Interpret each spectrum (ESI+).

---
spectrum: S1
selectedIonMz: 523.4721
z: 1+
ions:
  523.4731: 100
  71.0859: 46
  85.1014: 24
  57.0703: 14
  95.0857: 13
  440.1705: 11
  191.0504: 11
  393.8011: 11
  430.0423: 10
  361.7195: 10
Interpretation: Best ion formula, uncertain: C33H63O4+.

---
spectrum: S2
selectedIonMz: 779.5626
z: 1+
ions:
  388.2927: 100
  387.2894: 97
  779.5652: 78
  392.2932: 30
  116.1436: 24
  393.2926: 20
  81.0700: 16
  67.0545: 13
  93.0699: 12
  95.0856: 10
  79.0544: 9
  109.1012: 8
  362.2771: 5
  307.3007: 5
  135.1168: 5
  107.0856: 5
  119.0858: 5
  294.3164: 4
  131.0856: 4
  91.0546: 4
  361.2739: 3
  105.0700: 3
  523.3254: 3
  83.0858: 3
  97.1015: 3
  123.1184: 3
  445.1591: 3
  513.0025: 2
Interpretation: Fragments with one fitting formula: 116.1436 C7H18N+, 81.0700 C6H9+, 67.0545 C5H7+.

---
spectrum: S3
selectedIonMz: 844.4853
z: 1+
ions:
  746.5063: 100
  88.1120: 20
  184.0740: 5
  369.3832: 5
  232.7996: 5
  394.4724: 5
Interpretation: Neutral losses: H3PO4 to 746.5063. Fragments with one fitting formula: 88.1120 C5H14N+.

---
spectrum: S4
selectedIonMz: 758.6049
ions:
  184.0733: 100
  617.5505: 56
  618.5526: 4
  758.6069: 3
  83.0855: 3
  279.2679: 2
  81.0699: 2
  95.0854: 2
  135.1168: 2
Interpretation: Best ion formula, uncertain: C43H85NO7P+. Likely class: Glycerophospholipids.

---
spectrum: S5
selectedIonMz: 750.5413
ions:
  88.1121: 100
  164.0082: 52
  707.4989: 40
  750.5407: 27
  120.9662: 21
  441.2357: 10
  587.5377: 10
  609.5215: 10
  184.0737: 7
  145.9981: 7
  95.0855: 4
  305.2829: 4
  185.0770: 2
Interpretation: Best ion formula, uncertain: C41H78NNaO7P+. Likely class: Glycerophospholipids.

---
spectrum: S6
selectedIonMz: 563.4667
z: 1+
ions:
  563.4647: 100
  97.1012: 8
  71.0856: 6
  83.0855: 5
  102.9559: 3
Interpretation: Best ion formula, uncertain: C33H64NaO5+.

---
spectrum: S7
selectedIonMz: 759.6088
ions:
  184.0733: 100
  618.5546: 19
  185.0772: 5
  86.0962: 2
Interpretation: Best ion formula, uncertain: C43H85NO7P+.

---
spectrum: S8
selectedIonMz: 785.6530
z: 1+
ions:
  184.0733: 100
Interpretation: Likely the lipid SM 40:2;O2 (C45H89N2O6P, [M+H]+).

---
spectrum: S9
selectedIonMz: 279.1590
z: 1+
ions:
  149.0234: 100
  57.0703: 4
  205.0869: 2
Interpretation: [M+H]+ of C16H22O4; a weak lead is Dibutyl phthalate, CCCCOC(=O)c1ccccc1C(=O)OCCCC or something close to it. Likely class: Benzene and substituted derivatives.
Candidates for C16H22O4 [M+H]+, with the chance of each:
  Dibutyl phthalate, CCCCOC(=O)c1ccccc1C(=O)OCCCC, p=0.41
  Octyl hydrogen phthalate, CCCCCCCCOC(=O)c1ccccc1C(=O)O, p=0.10
  Diisobutyl phthalate, CC(C)COC(=O)c1ccccc1C(=O)OCC(C)C, p=0.09
  Butyl isobutyl phthalate, CCCCOC(=O)c1ccccc1C(=O)OCC(C)C, p=0.06
  MEHP, CCCCC(CC)COC(=O)c1ccccc1C(=O)O, p=0.03
  not listed, p=0.31

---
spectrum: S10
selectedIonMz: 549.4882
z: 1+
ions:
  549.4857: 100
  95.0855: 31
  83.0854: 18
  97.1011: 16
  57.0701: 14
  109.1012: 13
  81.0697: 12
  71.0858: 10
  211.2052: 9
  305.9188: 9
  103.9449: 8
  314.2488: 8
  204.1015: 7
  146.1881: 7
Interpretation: Main product ions: 97.1011 C7H13+, 95.0855 C7H11+, 83.0854 C6H11+, 57.0701 C4H9+. Best ion formula, uncertain: C35H65O4+.

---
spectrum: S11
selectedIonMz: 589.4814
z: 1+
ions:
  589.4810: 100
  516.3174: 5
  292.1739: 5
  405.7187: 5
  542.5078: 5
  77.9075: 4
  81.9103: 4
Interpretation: Ion formula C35H66NaO5+; adduct and structure open. Another ion of the same compound would help confirm this.

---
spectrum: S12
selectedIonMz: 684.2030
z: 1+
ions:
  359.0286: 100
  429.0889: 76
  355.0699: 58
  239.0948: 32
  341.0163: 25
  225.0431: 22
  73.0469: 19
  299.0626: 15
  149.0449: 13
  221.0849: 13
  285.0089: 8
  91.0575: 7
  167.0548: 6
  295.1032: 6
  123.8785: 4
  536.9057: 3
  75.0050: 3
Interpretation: Reads as siloxane background ion.

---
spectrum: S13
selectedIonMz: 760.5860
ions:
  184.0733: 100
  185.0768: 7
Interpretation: Likely the lipid PC 34:1 (C42H82NO8P, [M+H]+).

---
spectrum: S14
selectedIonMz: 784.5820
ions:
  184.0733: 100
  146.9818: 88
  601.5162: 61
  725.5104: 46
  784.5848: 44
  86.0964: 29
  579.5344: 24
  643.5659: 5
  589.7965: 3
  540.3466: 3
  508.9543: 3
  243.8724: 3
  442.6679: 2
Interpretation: Neutral losses: C3H9N to 725.5104. Peaks explained: 601.5162 C37H70NaO4+, 146.9818 C2H5NaO4P+. Best ion formula, uncertain: C42H84NNaO8P+. Likely class: Glycerophospholipids.

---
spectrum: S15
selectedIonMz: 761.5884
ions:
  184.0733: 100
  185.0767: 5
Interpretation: Likely the lipid PC 34:1 (C42H82NO8P, [M+H]+). What was isolated is the M+1 isotope of that ion.

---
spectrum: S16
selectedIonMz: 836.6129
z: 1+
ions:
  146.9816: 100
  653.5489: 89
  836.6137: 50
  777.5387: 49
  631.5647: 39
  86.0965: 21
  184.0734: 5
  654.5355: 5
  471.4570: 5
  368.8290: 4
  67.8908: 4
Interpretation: Neutral losses: C3H9N to 777.5387. Likely the lipid PC 38:2 (C46H88NO8P, [M+Na]+). Another ion of the same compound would help confirm this.

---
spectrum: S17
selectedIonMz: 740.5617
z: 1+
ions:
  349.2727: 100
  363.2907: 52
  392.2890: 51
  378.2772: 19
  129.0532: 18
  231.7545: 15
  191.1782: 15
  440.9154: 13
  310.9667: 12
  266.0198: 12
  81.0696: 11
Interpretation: Best ion formula, uncertain: C42H79NO7P+. A better scan would help confirm this.

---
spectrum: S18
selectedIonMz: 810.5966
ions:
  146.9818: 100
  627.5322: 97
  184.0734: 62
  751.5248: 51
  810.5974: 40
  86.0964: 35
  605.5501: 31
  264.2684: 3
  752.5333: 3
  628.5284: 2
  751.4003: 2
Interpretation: Neutral losses: C3H9N to 751.5248. Best ion formula, uncertain: C44H86NNaO8P+. Another ion of the same compound would help confirm this.

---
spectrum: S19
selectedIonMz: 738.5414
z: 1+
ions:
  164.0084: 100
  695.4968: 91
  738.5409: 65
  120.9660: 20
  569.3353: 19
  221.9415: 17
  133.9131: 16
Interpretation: Assigned ions: 695.4968 C38H73NaO7P+, 164.0084 C2H8NNaO4P+. Best ion formula, uncertain: C40H78NNaO7P+.

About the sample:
Source: Homo sapiens
Instrument: Thermo Q Exactive Orbitrap
Study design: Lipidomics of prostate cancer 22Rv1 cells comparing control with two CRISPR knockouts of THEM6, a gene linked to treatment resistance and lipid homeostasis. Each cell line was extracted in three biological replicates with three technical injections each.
Extract: butanol-methanol 1:1
Strain: 22Rv1
Material: prostate cancer cells
Genotype: THEM6 knockout 1 (CRISPR)
This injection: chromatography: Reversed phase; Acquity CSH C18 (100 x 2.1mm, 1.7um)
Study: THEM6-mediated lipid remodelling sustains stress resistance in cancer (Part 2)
